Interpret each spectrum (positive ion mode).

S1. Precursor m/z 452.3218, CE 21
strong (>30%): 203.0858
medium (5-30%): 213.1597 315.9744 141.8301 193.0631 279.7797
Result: Formula candidates: C22H46NO8+ (score 0.14, explains 36%). Observed at 9 s.

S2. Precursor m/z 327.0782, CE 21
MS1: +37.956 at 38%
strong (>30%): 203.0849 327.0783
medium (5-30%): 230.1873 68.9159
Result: Tentative composition C19H16ClO3+. Observed at 10 s.
Peaks: 327.0783 = C19H16ClO3+ (precursor); 203.0849 = C16H11+ (C3H5ClO3 lost)

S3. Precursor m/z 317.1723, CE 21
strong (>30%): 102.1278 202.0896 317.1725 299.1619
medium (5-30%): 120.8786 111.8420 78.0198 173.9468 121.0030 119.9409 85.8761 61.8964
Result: Mass differences fit H2O to 299.1619. The spectrum may be mixed. Observed at 10 s.

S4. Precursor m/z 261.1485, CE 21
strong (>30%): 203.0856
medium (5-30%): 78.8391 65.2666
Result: Tentative composition C16H21O3+. This ion alone may not settle the call. Much of the strong signal is not assigned to this ion. Observed at 65 s.

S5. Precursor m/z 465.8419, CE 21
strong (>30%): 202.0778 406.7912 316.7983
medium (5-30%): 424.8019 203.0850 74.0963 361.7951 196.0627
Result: Likely inorganic or metal-containing ion. The spectrum may be mixed. Observed at 69 s.

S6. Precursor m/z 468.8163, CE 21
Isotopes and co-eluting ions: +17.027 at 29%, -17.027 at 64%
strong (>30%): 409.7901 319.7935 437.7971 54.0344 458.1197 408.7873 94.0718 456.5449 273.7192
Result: Likely inorganic or metal-containing ion. Observed at 69 s.

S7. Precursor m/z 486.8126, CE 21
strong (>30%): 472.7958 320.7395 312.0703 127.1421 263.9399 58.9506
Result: Likely inorganic or metal-containing ion. Observed at 69 s.

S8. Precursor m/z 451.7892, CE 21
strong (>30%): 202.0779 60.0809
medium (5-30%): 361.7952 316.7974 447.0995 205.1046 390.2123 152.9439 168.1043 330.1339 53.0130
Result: Unknown. The spectrum may be mixed. Observed at 70 s.

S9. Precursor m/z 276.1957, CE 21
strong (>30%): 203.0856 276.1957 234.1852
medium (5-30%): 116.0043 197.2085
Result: Tentative composition C17H26NO2+. This scan alone may not settle the call. Much of the strong signal is not assigned to this ion. Observed at 78 s.

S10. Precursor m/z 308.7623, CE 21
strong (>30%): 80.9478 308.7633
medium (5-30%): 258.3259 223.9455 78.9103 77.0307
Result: Likely inorganic or metal-containing ion. Observed at 87 s.

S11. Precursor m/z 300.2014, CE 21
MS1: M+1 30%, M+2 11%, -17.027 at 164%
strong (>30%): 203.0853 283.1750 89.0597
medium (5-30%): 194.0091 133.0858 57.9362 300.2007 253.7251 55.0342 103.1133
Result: The ion is C12H30NO7+. This scan alone may not settle the call. Much of the strong signal is not assigned to this ion. Observed at 91 s.

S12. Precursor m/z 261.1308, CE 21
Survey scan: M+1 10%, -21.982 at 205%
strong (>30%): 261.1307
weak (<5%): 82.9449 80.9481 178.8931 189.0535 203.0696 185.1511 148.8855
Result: Tentative composition C10H22NaO6+. This ion alone may not settle the call. Observed at 99 s.

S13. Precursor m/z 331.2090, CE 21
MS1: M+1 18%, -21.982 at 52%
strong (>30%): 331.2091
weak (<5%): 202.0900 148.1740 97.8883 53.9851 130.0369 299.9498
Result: The ion is C15H32NaO6+. This ion alone may not settle the call. Observed at 101 s.

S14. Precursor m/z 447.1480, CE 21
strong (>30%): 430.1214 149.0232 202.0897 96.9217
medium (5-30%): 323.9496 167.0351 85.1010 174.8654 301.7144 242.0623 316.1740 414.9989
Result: Mass differences fit NH3 to 430.1214. Formula candidates: C24H23N4O3S+ (score 0.50, explains 57%). Under C24H23N4O3S+: fragments: 430.1214 C24H20N3O3S+, 149.0232 C8H5O3+, 85.1010 C6H13+. The spectrum may be mixed. Observed at 113 s.

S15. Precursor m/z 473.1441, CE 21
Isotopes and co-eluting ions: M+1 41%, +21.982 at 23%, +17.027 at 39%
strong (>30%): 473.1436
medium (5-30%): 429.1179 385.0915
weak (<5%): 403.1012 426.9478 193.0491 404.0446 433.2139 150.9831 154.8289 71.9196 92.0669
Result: Tentatively O=C1OCCOCCOC(=O)c2cccc(c2)C(=O)OCCOCCOC(=O)c2cccc1c2 or a related isomer (C24H24O10, [M+H]+). Observed at 127 s.
Candidates for C24H24O10 [M+H]+, with the chance of each: O=C1OCCOCCOC(=O)c2ccc(cc2)C(=O)OCCOCCOC(=O)c2ccc1cc2: 0.30; O=C1OCCOCCOC(=O)c2cccc(c2)C(=O)OCCOCCOC(=O)c2cccc1c2: 0.26; O=C1OCCOCCOC(=O)c2ccccc2C(=O)OCCOCCOC(=O)c2ccccc21: 0.05; none of these: 0.39
Peaks: 473.1436 = C24H25O10+ (precursor); 429.1179 = C22H21O9+ (C2H4O lost); 403.1012 = C20H19O9+ (C4H6O lost); 385.0915 = C20H17O8+ (C4H8O2 lost); 193.0491 = C10H9O4+

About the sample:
Species: Homo sapiens; human cytomegalovirus
Mass spectrometer: Thermo Orbitrap Exploris 240
Preparation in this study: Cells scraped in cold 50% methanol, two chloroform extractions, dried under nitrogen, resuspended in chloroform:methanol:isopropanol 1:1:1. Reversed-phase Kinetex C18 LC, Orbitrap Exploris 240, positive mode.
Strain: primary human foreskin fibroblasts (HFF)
Treatment: HCMV infection with vehicle (water)
Time: 72 hours post infection
Material: cultured primary fibroblast cells
Method: positive mode, reversed phase C18
Study: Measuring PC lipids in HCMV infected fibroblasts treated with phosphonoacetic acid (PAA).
